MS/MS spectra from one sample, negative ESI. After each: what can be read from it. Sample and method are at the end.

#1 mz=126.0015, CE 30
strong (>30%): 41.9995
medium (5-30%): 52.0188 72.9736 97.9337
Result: Fragments: 52.0188 C3H2N-, 41.9995 CNO-. Ion C5H4NOS-, likely [M-H]- of C5H5NOS; structure open. The spectrum may be mixed. Eluted at 0.7 min.
Ranked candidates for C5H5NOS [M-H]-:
2-ethenyl-1,3-oxazole-4-thione, C=CC1=NC(=S)CO1: 10%
2-ethenylidene-1,3-thiazolidin-4-one, C=C=C1NC(=O)CS1: 4%
other: 86%

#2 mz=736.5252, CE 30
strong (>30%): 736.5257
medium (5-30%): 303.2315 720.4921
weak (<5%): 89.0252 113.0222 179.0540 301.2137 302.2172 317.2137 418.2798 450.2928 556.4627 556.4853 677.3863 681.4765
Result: The ion is C42H75NO7P-. This scan alone may not settle the call. Eluted at 0.7 min.

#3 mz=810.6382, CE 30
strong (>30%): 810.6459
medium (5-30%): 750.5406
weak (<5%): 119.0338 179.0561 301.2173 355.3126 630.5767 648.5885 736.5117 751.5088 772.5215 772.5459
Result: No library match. Formula: undetermined. Mass differences fit C6H10O5 to 648.5885, C6H12O6 to 630.5767. Eluted at 0.7 min.

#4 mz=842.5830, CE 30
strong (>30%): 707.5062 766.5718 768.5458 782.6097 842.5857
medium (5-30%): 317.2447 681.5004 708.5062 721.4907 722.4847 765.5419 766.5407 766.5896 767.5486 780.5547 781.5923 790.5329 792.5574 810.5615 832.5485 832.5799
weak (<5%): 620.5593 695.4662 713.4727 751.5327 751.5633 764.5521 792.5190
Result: Ion formula probably C46H83NO10P-. What was isolated is the M+2 isotope of that ion. Eluted at 0.7 min.

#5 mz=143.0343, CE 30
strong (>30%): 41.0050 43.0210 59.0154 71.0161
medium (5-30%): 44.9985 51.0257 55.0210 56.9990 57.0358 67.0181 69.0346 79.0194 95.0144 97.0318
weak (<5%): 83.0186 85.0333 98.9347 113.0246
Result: The ion is C6H7O4-. May be an in-source fragment. Some main peaks are unassigned, so the spectrum may be mixed. Eluted at 0.7 min.

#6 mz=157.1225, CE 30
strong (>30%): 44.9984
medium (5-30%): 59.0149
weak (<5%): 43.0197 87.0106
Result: Peaks explained: 59.0149 C2H3O2-, 44.9984 CHO2-. Ion formula probably C9H17O2-. Eluted at 0.7 min.

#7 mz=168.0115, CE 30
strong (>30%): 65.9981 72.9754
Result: Ion formula probably C7H4NO4-. What was isolated is the M+2 isotope of that ion. Eluted at 0.7 min.

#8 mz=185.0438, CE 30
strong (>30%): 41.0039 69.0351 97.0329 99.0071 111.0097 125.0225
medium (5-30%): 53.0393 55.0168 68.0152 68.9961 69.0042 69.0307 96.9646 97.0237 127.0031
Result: The ion is C8H9O5-. This scan alone may not settle the call. Some main peaks are unassigned, so the spectrum may be mixed. Eluted at 0.7 min.

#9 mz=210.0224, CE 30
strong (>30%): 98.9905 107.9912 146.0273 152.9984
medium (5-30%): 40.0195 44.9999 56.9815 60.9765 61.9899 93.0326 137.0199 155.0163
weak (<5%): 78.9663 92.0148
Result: Ion formula probably C9H8NO3S-. This scan alone may not settle the call. Eluted at 0.7 min.

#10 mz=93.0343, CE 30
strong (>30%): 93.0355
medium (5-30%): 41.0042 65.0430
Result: The ion is C6H5O-. This scan alone may not settle the call. Eluted at 0.7 min.

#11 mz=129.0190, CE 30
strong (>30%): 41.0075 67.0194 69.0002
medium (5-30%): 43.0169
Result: The ion is C5H5O4-. Some main peaks are unassigned, so the spectrum may be mixed. Eluted at 0.7 min.

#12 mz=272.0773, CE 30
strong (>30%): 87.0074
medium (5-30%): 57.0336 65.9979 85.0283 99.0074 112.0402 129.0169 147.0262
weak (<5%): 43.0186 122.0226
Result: Ion formula probably C11H14NO7-. This ion alone may not settle the call. Eluted at 0.7 min.

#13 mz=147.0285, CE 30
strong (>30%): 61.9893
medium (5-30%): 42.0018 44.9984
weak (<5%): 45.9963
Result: Ion formula probably C5H7O5-. Some main peaks are unassigned, so the spectrum may be mixed. Eluted at 0.8 min.

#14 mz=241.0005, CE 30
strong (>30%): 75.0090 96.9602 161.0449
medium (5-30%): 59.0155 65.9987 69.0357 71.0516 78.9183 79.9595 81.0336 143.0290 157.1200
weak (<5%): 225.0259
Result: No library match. Candidate ion formulas, none certain: C6H9O8S- 0.33. Mass differences fit SO3 to 161.0449. Low-mass fragments fit 75.0090 C2H3O3-. Eluted at 0.8 min.

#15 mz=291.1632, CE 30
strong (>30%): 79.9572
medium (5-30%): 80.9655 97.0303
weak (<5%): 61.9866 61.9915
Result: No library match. Candidate ion formulas, none certain: C14H27O4S- 0.69. Top candidate: [M-H]- of C14H28O4S. Under C14H27O4S-: peaks explained: 97.0303 C5H5O2-, 80.9655 HO3S-. Eluted at 0.8 min.

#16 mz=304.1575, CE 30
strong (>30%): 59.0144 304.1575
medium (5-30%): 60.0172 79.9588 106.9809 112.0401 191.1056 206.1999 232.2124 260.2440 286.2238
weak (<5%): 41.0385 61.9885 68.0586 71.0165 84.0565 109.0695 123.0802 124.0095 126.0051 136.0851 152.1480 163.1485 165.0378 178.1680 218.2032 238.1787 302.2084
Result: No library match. Formula: undetermined. Low-mass fragments fit 163.1485 C12H19-, 112.0401 C5H6NO2-, 59.0144 C2H3O2-, 41.0385 C3H5-. The spectrum may be mixed. Eluted at 0.8 min.

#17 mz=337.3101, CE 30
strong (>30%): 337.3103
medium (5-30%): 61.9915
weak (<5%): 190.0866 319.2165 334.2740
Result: Ion formula probably C22H41O2-. Eluted at 0.8 min.

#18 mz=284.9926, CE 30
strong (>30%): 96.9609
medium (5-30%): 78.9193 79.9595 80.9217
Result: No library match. Candidate ion formulas, none certain: C7H11O8P2- 0.20. The spectrum may be mixed. Eluted at 0.8 min.

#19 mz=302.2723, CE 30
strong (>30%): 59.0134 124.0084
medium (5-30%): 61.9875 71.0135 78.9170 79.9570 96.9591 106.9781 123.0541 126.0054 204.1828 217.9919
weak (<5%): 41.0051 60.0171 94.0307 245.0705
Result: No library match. Formula: undetermined. Low-mass fragments fit 71.0135 C3H3O2-, 59.0134 C2H3O2-. The spectrum may be mixed. Eluted at 0.8 min.

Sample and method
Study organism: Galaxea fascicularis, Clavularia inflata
Mass spectrometer: ABI Sciex 6600 TripleTOF
Study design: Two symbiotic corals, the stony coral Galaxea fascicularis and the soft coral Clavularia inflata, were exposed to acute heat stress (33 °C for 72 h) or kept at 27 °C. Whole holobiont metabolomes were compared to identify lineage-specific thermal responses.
Time: 72 h
Material: whole coral holobiont
Method: HILIC, negative mode
Treatment: control (27 °C)
Dataset: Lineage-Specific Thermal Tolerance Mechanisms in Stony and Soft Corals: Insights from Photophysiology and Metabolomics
